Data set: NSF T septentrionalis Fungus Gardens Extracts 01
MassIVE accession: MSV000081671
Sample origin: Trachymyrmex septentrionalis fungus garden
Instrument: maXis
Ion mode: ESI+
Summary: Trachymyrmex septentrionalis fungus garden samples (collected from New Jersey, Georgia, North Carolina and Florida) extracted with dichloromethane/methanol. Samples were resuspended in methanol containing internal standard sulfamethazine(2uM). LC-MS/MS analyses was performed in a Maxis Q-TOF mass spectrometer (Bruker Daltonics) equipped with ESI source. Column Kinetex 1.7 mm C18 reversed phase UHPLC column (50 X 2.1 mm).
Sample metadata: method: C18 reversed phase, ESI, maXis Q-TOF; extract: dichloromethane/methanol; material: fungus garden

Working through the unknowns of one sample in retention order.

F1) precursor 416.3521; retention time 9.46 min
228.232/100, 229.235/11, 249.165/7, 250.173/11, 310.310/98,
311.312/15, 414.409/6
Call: Tentative composition C27H46NO2+. (p = 0.85).
Fragment ions: 310.310 C20H40NO+; 228.232 C14H30NO+

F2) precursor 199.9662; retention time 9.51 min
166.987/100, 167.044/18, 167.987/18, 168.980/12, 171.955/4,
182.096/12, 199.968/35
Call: Tentative composition C7H6NS3+. This scan alone may not settle the call.

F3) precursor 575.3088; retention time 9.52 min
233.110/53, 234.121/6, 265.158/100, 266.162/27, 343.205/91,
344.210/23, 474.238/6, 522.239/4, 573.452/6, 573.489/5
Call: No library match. Candidate ion formulas, none certain: C32H44N2NaO6+ (82% of fragment height).

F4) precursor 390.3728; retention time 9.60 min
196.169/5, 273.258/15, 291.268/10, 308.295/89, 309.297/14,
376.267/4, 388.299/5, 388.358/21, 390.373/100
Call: Ion C26H48NO+, likely [M+H]+ of C26H47NO; structure open. (p = 0.87).
Fragment ions: 390.373 C26H48NO+ precursor; 308.295 C20H38NO+ (loss of C6H10); 291.268 C20H35O+ (loss of C6H13N); 273.258 C20H33+; 196.169 C12H22NO+

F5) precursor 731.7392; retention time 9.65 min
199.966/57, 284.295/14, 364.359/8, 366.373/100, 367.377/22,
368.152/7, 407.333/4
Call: [2M+H]+ of C24H47NO; a weak lead is N-cyclohexyloctadecanamide, CCCCCCCCCCCCCCCCCC(=O)NC1CCCCC1 or something close to it. Another ion of the same compound would help confirm this. (p = 0.61).
Fragment ions: 366.373 C24H48NO+; 284.295 C18H38NO+

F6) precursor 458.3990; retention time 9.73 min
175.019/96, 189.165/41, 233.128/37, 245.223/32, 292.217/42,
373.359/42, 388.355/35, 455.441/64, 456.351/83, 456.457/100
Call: Tentative composition C30H52NO2+. This scan alone may not settle the call. Some main peaks are unassigned, so the spectrum may be mixed.

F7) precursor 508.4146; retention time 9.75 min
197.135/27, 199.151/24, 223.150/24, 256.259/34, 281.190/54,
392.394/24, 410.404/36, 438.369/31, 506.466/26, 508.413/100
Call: Tentative composition C34H54NO2+. Some main peaks are unassigned, so the spectrum may be mixed.

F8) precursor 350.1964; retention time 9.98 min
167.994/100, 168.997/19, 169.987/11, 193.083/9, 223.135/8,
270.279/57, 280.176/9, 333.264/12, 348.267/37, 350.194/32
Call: Tentative composition C20H32NS2+. This scan alone may not settle the call.

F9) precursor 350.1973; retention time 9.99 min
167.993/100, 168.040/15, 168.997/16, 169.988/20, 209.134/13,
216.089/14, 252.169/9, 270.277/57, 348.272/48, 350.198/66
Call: Tentative composition C20H32NS2+. This scan alone may not settle the call.

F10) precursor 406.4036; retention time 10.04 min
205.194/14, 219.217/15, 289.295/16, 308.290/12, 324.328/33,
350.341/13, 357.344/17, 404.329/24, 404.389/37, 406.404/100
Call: Tentative composition C27H52NO+.

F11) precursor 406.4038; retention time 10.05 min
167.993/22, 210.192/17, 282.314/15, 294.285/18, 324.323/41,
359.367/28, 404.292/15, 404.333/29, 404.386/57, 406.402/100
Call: Tentative composition C27H52NO+. This scan alone may not settle the call.

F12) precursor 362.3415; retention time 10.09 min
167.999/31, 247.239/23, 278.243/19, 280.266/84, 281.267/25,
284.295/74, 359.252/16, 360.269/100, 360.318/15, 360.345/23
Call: Tentative composition C24H44NO+. Some main peaks are unassigned, so the spectrum may be mixed.

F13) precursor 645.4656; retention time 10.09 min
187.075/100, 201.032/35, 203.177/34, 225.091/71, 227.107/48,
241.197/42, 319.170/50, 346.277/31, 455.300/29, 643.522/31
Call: Tentative composition C37H66NaO7+. Another ion of the same compound would help confirm this.

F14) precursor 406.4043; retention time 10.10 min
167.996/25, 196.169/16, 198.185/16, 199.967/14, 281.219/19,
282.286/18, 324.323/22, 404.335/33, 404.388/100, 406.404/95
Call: Tentative composition C27H52NO+.

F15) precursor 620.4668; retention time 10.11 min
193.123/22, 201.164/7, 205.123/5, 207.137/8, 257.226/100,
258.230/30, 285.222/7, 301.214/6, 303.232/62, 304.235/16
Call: Tentative composition C40H62NO4+. This scan alone may not settle the call. (p = 0.82).
Fragment ions: 303.232 C20H31O2+; 257.226 C19H29+; 205.123 C13H17O2+; 201.164 C15H21+; 193.123 C12H17O2+

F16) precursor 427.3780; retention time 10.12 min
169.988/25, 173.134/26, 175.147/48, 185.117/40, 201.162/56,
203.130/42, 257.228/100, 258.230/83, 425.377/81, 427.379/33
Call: Tentative composition C26H51O4+. This scan alone may not settle the call. Some main peaks are unassigned, so the spectrum may be mixed.

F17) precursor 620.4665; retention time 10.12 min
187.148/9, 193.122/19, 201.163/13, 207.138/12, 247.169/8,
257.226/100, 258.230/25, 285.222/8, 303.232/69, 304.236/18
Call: Ion C40H62NO4+, likely [M+NH4]+ of C40H58O4; structure open. (p = 0.74).
Fragment ions: 303.232 C20H31O2+; 285.222 C20H29O+; 257.226 C19H29+; 247.169 C16H23O2+; 207.138 C13H19O2+; 201.163 C15H21+; 193.122 C12H17O2+; 187.148 C14H19+

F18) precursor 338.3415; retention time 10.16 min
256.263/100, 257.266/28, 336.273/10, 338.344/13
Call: Tentative composition C22H44NO+. (p = 0.71).
Ranked candidates for C22H43NO [M+H]+: N-cyclohexylhexadecanamide, CCCCCCCCCCCCCCCC(=O)NC1CCCCC1, p=0.28; other, p=0.72
Fragment ions: 338.344 C22H44NO+ precursor; 256.263 C16H34NO+ (loss of C6H10)

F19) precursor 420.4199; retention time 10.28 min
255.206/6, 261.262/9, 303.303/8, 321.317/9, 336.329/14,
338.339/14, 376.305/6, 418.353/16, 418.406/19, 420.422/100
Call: Tentative composition C28H54NO+.

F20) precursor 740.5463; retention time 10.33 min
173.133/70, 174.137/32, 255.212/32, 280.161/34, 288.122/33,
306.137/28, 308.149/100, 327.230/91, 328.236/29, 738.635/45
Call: Tentative composition C38H79NO10P+. This scan alone may not settle the call. (p = 0.71).
Fragment ions: 308.149 C16H22NO5+; 306.137 C17H23O3P+•; 288.122 C16H18NO4+; 173.133 C13H17+

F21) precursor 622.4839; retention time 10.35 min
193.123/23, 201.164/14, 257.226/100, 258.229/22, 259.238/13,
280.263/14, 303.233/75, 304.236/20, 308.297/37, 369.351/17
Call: Tentative composition C40H64NO4+. This scan alone may not settle the call.

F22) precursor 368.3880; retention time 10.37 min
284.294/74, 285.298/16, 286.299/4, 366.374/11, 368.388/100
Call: Tentative composition C24H50NO+. This scan alone may not settle the call. (p = 0.89).
Fragment ions: 368.388 C24H50NO+ precursor; 284.294 C18H38NO+ (loss of C6H12)

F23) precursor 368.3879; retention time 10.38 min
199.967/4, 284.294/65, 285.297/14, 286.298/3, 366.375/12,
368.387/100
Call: Tentative composition C24H50NO+. This scan alone may not settle the call. (p = 0.89).
Fragment ions: 368.387 C24H50NO+ precursor; 284.294 C18H38NO+ (loss of C6H12)

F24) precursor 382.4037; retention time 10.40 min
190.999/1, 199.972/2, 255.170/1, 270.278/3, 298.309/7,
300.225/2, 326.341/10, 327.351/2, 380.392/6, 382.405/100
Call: Composition C25H52NO+; not identified further.

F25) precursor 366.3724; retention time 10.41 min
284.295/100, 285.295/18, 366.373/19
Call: Ion C24H48NO+, likely [M+H]+ of C24H47NO; structure open. This scan alone may not settle the call. (p = 0.84).
Ranked candidates for C24H47NO [M+H]+: N-cyclohexyloctadecanamide, CCCCCCCCCCCCCCCCCC(=O)NC1CCCCC1, p=0.23; other, p=0.77
Fragment ions: 366.373 C24H48NO+ precursor; 284.295 C18H38NO+ (loss of C6H10)

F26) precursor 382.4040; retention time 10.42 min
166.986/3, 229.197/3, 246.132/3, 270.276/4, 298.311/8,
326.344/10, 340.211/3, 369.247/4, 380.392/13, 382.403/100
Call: Composition C25H52NO+; not identified further. This scan alone may not settle the call.

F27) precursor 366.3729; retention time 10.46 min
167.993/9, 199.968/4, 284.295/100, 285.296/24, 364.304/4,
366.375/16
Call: Likely N-cyclohexyloctadecanamide, CCCCCCCCCCCCCCCCCC(=O)NC1CCCCC1 or a close isomer (C24H47NO, [M+H]+). This scan alone may not settle the call. (p = 0.73).
Ranked candidates for C24H47NO [M+H]+: N-cyclohexyloctadecanamide, CCCCCCCCCCCCCCCCCC(=O)NC1CCCCC1, p=0.73; other, p=0.27
Fragment ions: 366.375 C24H48NO+ precursor; 284.295 C18H38NO+ (loss of C6H10)

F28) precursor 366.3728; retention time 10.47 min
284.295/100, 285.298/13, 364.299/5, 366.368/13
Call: Likely N-cyclohexyloctadecanamide, CCCCCCCCCCCCCCCCCC(=O)NC1CCCCC1 or a close isomer (C24H47NO, [M+H]+). This scan alone may not settle the call. (p = 0.73).
Ranked candidates for C24H47NO [M+H]+: N-cyclohexyloctadecanamide, CCCCCCCCCCCCCCCCCC(=O)NC1CCCCC1, p=0.73; other, p=0.27
Fragment ions: 284.295 C18H38NO+ (loss of C6H10)

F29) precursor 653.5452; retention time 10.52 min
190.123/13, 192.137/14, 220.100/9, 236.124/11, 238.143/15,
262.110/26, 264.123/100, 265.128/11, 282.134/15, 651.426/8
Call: Tentative composition C38H73N2O6+. Another ion of the same compound would help confirm this. (p = 0.67).
Fragment ions: 282.134 C14H20NO5+; 264.123 C14H18NO4+; 238.143 C13H20NO3+; 190.123 C12H16NO+

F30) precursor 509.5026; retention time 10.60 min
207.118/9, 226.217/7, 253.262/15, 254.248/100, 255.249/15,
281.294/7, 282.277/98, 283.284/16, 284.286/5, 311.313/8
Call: Tentative composition C32H65N2O2+. This scan alone may not settle the call.
